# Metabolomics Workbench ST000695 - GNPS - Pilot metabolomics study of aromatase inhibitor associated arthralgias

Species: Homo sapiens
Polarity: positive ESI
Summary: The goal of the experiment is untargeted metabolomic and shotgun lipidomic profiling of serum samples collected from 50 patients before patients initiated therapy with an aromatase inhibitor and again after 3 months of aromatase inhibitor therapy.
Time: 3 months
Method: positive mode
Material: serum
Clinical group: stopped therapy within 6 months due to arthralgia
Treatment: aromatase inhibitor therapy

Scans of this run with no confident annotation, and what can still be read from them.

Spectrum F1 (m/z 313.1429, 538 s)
m/z 65.0428/82 91.0550/891 [C7H7+] 149.0228/1000 [C8H5O3+] 149.1326/62 [C11H17+] 205.0843/237 [C12H13O3+] 313.1386/90.
Annotation: [M+H]+ of C19H20O4; probably Benzyl butyl phthalate, CCCCOC(=O)c1ccccc1C(=O)OCc1ccccc1 or a near isomer. (p = 0.81).
Ranked candidates for C19H20O4 [M+H]+: Benzyl butyl phthalate, CCCCOC(=O)c1ccccc1C(=O)OCc1ccccc1 (45%) | something else (55%)

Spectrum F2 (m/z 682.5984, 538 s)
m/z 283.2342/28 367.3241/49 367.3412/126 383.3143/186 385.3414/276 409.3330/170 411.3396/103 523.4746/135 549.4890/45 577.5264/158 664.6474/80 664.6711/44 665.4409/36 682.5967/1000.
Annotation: The ion is C41H80NO6+. A better scan would help confirm this.

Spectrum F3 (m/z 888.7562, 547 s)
m/z 261.2184/41 573.4861/75 [C37H65O4+] 575.5028/96 [C37H67O4+] 597.4856/130 599.5003/47 [C39H67O4+] 830.6924/45 [C51H92NO7+ (loss of C4H10)] 853.7245/1000 [C55H97O6+ (loss of H2O + NH3)] 888.7584/736 [C55H102NO7+ precursor].
Annotation: Ion C55H102NO7+, likely [M+NH4]+ of C55H98O7; structure open. Likely class: Glycerolipids. (p = 0.98)

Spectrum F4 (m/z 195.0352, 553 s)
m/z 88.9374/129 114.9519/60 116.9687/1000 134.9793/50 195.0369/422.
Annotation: Reads as inorganic or metal-containing ion. (p = 0.80)

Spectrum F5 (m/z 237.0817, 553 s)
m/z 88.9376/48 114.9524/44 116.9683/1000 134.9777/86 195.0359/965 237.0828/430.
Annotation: Probably not a sample metabolite as such: calcium adduct ion, CaC8H21O3S+. (p = 0.93)

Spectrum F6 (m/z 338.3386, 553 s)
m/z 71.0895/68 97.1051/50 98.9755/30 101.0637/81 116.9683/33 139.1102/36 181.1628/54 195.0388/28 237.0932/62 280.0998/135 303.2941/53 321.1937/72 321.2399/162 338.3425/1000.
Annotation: Best ion formula, uncertain: C22H44NO+. A better scan would help confirm this.

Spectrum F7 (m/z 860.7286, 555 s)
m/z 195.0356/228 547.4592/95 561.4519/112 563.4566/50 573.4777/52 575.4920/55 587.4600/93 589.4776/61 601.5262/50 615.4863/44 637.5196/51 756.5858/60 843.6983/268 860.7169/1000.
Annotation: The ion is C53H98NO7+. A better scan would help confirm this.

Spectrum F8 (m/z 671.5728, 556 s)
m/z 121.1000/62 [C9H13+] 147.1208/57 161.1332/65 [C12H17+] 189.1553/44 243.2057/64 247.2412/48 [C18H31+] 303.2272/109 367.3267/51 369.3506/1000 [C27H45+] 671.5709/811 [C47H75O2+ precursor].
Annotation: Probably CE 20:5, C47H74O2, as [M+H]+. (p = 0.74)

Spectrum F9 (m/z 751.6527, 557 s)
m/z 59.0614/132 [C2H7N2+] 369.3466/55 [C22H45N2O2+] 545.4517/50 [C30H61N2O6+] 710.3741/76 710.3986/38 751.6422/1000.
Annotation: Best ion formula, uncertain: C45H87N2O6+. This ion alone may not settle the call. (p = 0.67)

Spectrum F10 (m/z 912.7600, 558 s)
m/z 277.2145/33 [C18H29O2+] 575.4939/37 577.5219/83 591.4940/88 [C37H67O5+] 599.4893/39 [C35H67O7+] 601.5125/142 613.4827/220 [C39H65O5+] 615.4965/151 [C39H67O5+] 621.4879/33 625.5114/32 877.7008/32 877.7289/93 [C57H97O6+ (loss of H2O + NH3)] 895.7357/512 [C57H99O7+ (loss of NH3)] 912.7579/1000 [C57H102NO7+ precursor].
Annotation: Best ion formula, uncertain: C57H102NO7+.

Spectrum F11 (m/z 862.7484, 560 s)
m/z 517.4219/19 [C33H57O4+] 549.4852/132 [C35H65O4+] 563.4645/219 [C35H63O5+] 565.4795/132 [C35H65O5+] 575.5007/167 [C37H67O4+] 577.5161/46 [C37H69O4+] 589.4802/264 [C37H65O5+] 591.4951/121 [C37H67O5+] 603.5323/27 [C39H71O4+] 617.5148/69 [C39H69O5+] 845.7212/115 [C53H97O7+ (loss of NH3)] 859.9737/12 862.7421/1000 [C53H100NO7+ precursor].
Annotation: Ion C53H100NO7+, likely [M+NH4]+ of C53H96O7; structure open. Likely class: Glycerolipids. (p = 0.99)

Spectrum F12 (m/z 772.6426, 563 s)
m/z 161.1325/37 [C12H17+] 473.3607/51 [C30H49O4+] 499.3774/161 [C32H51O4+] 501.3924/132 [C32H53O4+] 527.4084/59 [C34H55O4+] 549.4855/710 [C35H65O4+] 772.6409/1000 [C48H86NO6+ precursor].
Annotation: Best ion formula, uncertain: C48H86NO6+.

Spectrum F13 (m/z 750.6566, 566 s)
m/z 451.3799/125 [C28H51O4+] 453.3882/95 465.3941/59 [C29H53O4+] 477.3902/55 [C30H53O4+] 479.4123/92 [C30H55O4+] 491.4115/82 [C31H55O4+] 505.4312/68 519.4334/50 533.4567/48 [C34H61O4+] 561.4850/78 [C36H65O4+] 575.5001/54 [C37H67O4+] 709.3786/102 732.7207/71 750.6581/1000 [C46H88NO6+ precursor].
Annotation: Best ion formula, uncertain: C46H88NO6+. A better scan would help confirm this. (p = 0.69)

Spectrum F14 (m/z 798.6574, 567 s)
m/z 161.1322/35 [C12H17+] 499.3762/31 [C32H51O4+] 501.3925/143 [C32H53O4+] 525.3901/207 [C34H53O4+] 527.4070/46 [C34H55O4+] 575.5015/638 [C37H67O4+] 798.6557/1000 [C50H88NO6+ precursor].
Annotation: Best ion formula, uncertain: C50H88NO6+.

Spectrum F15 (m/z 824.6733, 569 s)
m/z 161.1327/24 [C12H17+] 525.3915/138 [C34H53O4+] 527.4079/136 [C34H55O4+] 601.5182/461 [C39H69O4+] 806.7382/28 824.6733/1000 [C52H90NO6+ precursor].
Annotation: Best ion formula, uncertain: C52H90NO6+.

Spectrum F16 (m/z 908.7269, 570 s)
m/z 184.0742/23 [C12H10NO+] 339.2879/15 [C21H39O3+] 573.4802/18 597.4872/186 [C39H65O4+] 599.5051/130 [C39H67O4+] 601.5152/31 [C39H69O4+] 621.4852/41 [C41H65O4+] 623.4998/50 [C41H67O4+] 625.5132/28 649.5225/21 [C43H69O4+] 714.6803/16 [C47H88NO3+] 873.6764/14 891.6932/99 908.7333/1000 [C57H98NO7+ precursor].
Annotation: Ion C57H98NO7+, likely [M+NH4]+ of C57H94O7; structure open. Likely class: Glycerolipids. (p = 0.94)

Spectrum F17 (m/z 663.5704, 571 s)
m/z 161.1309/45 277.2169/116 [C18H29O2+] 295.2268/266 [C18H31O3+] 369.3513/1000 [C27H45+] 663.5659/414 [C45H75O3+ precursor].
Annotation: Ion C45H75O3+, likely [M+H]+ of C45H74O3; structure open. Likely class: Steroids and steroid derivatives. (p = 0.99).
Ranked candidates for C45H74O3 [M+H]+: CCCCCc1oc(CCCCCCC(=O)OC2CCC3(C)C(=CCC4C3CCC3(C)C(C(C)CCCC(C)C)CCC43)C2)c(C)c1C (14%) | something else (86%)

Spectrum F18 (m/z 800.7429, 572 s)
m/z 184.0728/191 264.2684/297 [C18H34N+] 479.4081/84 [C30H55O4+] 502.3916/88 502.4917/215 503.4056/72 [C32H55O4+] 518.4891/81 [C34H64NO2+] 520.5074/404 [C34H66NO2+] 527.4056/93 577.5049/80 599.4941/112 782.7322/1000 [C52H96NO3+ (loss of H2O)] 783.6428/99 800.7407/346 [C52H98NO4+ precursor].
Annotation: Ion C52H98NO4+, likely [M+H]+ of C52H97NO4; structure open. (p = 0.86).
Ranked candidates for C52H97NO4 [M+H]+: CCCCCC=CCC=CCCCCCCCC(=O)OCC(NC(=O)CCCCCCCCCCCCCCC)C(O)C=CCCCCCCCCCCCCC (in silico) (18%) | something else (82%)

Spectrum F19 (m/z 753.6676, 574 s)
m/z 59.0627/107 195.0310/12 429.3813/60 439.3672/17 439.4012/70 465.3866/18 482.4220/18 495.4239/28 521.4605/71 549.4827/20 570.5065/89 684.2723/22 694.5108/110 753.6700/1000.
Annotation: The ion is C45H89N2O6+. This ion alone may not settle the call.

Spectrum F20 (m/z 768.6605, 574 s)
m/z 95.0861/32 [C7H11+] 149.1334/38 [C11H17+] 151.0759/122 [C9H11O2+] 177.1629/36 [C13H21+] 184.0725/52 191.1057/89 [C12H15O2+] 205.1218/56 [C13H17O2+] 259.2404/42 [C19H31+] 287.2017/37 [C19H27O2+] 327.3157/34 395.3640/30 [C29H47+] 601.5027/70 751.6326/368 [C53H83O2+ (loss of NH3)] 768.6614/1000 [C53H86NO2+ precursor].
Annotation: Ion C53H86NO2+, likely [M+NH4]+ of C53H82O2; structure open. Likely class: Prenol lipids. (p = 0.70).
Ranked candidates for C53H82O2 [M+NH4]+: plastochromanol 8, CC(C)=CCCC(C)=CCCC(C)=CCCC(C)=CCCC(C)=CCCC(C)=CCCC(C)=CCCC(C)=CCCC1(C)CCc2cc(O)c(C)c(C)c2O1 (30%) | plastoquinol-9, CC(C)=CCCC(C)=CCCC(C)=CCCC(C)=CCCC(C)=CCCC(C)=CCCC(C)=CCCC(C)=CCCC(C)=CCc1cc(O)c(C)c(C)c1O (17%) | something else (53%)

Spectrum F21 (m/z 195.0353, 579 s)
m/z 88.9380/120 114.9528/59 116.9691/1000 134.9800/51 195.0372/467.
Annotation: Reads as inorganic or metal-containing ion. (p = 0.80)

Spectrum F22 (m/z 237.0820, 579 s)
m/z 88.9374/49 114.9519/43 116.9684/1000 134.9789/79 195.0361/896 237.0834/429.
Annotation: Probably not a sample metabolite as such: calcium adduct ion, CaC8H21O3S+. (p = 0.93)

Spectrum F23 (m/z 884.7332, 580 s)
m/z 549.4872/35 [C35H65O4+] 573.4843/190 [C37H65O4+] 575.5004/350 [C37H67O4+] 577.5137/64 597.4805/30 599.5068/51 [C39H67O4+] 601.5186/62 [C39H69O4+] 611.4674/18 [C39H63O5+] 625.5165/28 [C41H69O4+] 849.7074/26 867.7022/126 [C55H95O7+ (loss of NH3)] 884.7292/1000 [C55H98NO7+ precursor].
Annotation: Best ion formula, uncertain: C55H98NO7+.

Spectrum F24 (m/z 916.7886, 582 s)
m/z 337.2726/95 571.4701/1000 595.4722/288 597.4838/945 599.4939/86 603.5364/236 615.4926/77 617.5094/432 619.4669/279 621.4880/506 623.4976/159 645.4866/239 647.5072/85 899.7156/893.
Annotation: The ion is C57H106NO7+. A better scan would help confirm this.

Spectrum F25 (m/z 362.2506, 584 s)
m/z 76.0433/94 81.0722/51 109.1026/108 182.1236/56 215.1853/121 233.1823/142 251.2022/171 [C16H27O2+] 280.2179/199 308.2252/133 326.2346/1000 [C18H32NO4+ (loss of 2 H2O)] 327.2641/56 327.2917/84 344.2406/239 [C18H34NO5+ (loss of H2O)] 345.3039/58.
Annotation: Ion C18H36NO6+, likely [M+H]+ of C18H35NO6; structure open. A better scan would help confirm this. (p = 0.86).
Ranked candidates for C18H35NO6 [M+H]+: O=C(O)CNC(=O)CCCCCCCC(O)C(O)CCCCCCO (in silico) (14%) | something else (86%)

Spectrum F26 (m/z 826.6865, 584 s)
m/z 525.3933/60 [C34H53O4+] 527.4074/296 [C34H55O4+] 529.4246/52 [C34H57O4+] 603.5317/672 [C39H71O4+] 826.6879/1000 [C52H92NO6+ precursor].
Annotation: Best ion formula, uncertain: C52H92NO6+.

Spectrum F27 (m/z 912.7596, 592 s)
m/z 577.5171/51 [C37H69O4+] 599.5013/39 [C39H67O4+] 601.5172/872 [C39H69O4+] 603.5315/387 [C39H71O4+] 613.4793/49 [C39H65O5+] 625.5163/42 [C41H69O4+] 895.7319/248 [C57H99O7+ (loss of NH3)] 912.7615/1000 [C57H102NO7+ precursor].
Annotation: Best ion formula, uncertain: C57H102NO7+.

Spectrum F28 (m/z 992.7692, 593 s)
m/z 217.0220/12 385.2780/12 647.5035/173 [C43H67O4+] 671.5027/65 [C45H67O4+] 695.5018/26 [C47H67O4+] 797.6649/48 798.6645/274 [C50H88NO6+] 847.6714/16 [C62H87O+] 957.7363/12 [C65H97O5+ (loss of H2O + NH3)] 975.7414/31 [C65H99O6+ (loss of NH3)] 992.7643/1000 [C65H102NO6+ precursor].
Annotation: Best ion formula, uncertain: C65H102NO6+. (p = 0.81)

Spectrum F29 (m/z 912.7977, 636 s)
m/z 264.2674/54 [C18H34N+] 287.2322/22 565.5107/28 591.5330/176 [C38H71O4+] 613.5135/58 614.6205/53 [C42H80NO+] 615.5293/21 625.5179/40 [C41H69O4+] 627.5329/20 [C41H71O4+] 630.6132/30 [C42H80NO2+] 632.6308/209 [C42H82NO2+] 894.8543/245 895.7748/56 [C58H103O6+ (loss of NH3)] 912.7968/1000 [C58H106NO6+ precursor].
Annotation: The ion is C58H106NO6+. (p = 0.99)
